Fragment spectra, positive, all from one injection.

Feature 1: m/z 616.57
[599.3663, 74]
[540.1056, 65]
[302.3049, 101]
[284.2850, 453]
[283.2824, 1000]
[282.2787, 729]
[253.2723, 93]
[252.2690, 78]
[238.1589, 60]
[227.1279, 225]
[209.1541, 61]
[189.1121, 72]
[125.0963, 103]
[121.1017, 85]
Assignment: Low-mass fragments fit 125.0963 C8H13O+, 121.1017 C9H13+. Formula: undetermined. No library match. RT = 4.8 min

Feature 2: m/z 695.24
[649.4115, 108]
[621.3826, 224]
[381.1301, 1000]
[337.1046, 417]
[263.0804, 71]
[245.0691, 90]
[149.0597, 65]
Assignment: Formula: undetermined. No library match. RT = 4.8 min

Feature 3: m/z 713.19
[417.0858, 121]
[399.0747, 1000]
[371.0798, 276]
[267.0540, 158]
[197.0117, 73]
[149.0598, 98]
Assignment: Formula: undetermined. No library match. RT = 4.9 min

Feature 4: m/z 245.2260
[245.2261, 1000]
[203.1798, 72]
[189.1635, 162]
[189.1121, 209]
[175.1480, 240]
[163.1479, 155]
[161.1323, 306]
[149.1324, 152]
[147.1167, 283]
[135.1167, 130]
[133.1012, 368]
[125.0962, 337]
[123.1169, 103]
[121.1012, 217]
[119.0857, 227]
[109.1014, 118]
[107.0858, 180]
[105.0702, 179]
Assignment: Low-mass fragments fit 163.1479 C12H19+, 161.1323 C12H17+, 149.1324 C11H17+, 147.1167 C11H15+, 135.1167 C10H15+, 133.1012 C10H13+, 123.1169 C9H15+, 121.1012 C9H13+, 119.0857 C9H11+, 109.1014 C8H13+, 107.0858 C8H11+, 105.0702 C8H9+. Formula: undetermined. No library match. RT = 4.9 min

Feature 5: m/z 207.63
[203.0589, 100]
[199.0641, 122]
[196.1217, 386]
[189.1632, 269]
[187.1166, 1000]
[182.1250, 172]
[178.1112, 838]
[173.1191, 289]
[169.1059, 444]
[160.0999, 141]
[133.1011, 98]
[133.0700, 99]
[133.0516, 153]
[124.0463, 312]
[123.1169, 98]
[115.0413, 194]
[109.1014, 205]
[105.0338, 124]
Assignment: Formula: undetermined. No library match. RT = 4.9 min

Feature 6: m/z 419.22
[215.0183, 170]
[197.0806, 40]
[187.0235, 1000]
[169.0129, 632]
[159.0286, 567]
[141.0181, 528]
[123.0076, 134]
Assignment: Formula: undetermined. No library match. RT = 4.9 min

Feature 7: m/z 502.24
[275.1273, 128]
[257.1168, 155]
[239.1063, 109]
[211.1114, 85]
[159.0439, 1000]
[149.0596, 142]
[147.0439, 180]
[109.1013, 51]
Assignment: Low-mass fragments fit 109.1013 C8H13+. Formula: undetermined. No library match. RT = 5.0 min

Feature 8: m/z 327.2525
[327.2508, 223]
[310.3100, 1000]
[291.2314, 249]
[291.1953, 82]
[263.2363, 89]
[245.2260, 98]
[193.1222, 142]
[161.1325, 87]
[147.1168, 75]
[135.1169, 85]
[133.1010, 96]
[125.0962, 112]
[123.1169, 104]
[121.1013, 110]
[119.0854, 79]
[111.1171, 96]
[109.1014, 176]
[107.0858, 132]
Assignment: Low-mass fragments fit 135.1169 C10H15+, 125.0962 C8H13O+, 123.1169 C9H15+, 121.1013 C9H13+, 119.0854 C9H11+, 111.1171 C8H15+, 109.1014 C8H13+, 107.0858 C8H11+. Formula: undetermined. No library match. RT = 5.1 min

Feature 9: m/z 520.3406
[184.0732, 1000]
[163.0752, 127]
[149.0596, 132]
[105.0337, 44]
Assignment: Formula: undetermined. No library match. RT = 5.1 min

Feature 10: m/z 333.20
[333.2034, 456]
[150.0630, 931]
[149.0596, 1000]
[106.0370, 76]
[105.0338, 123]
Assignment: Formula: undetermined. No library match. RT = 5.1 min

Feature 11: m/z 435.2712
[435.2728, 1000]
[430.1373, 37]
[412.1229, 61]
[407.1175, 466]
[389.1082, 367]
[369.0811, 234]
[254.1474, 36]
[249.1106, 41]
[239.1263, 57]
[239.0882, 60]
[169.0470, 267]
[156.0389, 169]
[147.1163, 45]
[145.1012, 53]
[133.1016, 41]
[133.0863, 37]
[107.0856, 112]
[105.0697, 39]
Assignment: Low-mass fragments fit 147.1163 C11H15+, 145.1012 C11H13+, 133.1016 C10H13+, 133.0863 C6H13O3+, 107.0856 C8H11+, 105.0697 C8H9+. Formula: undetermined. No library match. RT = 5.1 min

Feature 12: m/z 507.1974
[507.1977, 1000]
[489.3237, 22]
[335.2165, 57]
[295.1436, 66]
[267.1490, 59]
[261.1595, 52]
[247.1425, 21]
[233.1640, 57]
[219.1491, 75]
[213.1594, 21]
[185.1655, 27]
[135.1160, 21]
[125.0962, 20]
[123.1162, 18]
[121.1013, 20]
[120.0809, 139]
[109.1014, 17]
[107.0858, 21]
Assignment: Low-mass fragments fit 125.0962 C8H13O+, 123.1162 C9H15+, 121.1013 C9H13+, 120.0809 C8H10N+, 109.1014 C8H13+, 107.0858 C8H11+. Often a marker: 120.0809 (phenylalanine immonium); isomers are possible. Formula: undetermined. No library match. RT = 5.1 min

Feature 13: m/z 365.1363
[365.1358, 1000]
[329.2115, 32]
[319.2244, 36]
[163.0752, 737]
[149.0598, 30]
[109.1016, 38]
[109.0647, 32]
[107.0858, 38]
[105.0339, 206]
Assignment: Low-mass fragments fit 109.1016 C8H13+, 107.0858 C8H11+. Formula: undetermined. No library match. RT = 5.2 min

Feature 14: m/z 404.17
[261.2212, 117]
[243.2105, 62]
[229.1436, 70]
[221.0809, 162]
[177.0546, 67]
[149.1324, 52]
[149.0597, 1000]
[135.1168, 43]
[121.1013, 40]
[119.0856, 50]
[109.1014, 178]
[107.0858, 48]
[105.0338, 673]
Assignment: Low-mass fragments fit 149.1324 C11H17+, 109.1014 C8H13+. Formula: undetermined. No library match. RT = 5.2 min

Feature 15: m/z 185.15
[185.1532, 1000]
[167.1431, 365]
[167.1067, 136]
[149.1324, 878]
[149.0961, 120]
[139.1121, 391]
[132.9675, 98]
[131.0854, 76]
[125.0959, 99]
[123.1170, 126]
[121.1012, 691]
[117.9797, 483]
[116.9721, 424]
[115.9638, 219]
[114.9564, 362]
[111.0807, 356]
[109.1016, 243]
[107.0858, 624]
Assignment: Formula: undetermined. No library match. RT = 5.2 min

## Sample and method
The study covers: Homo sapiens, Felis catus
MS platform: qExactive
Method: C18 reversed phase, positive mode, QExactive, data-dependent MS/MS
Extract: 70% methanol swab extract
Study: Fermentation Festival Samples GNPS
Accession: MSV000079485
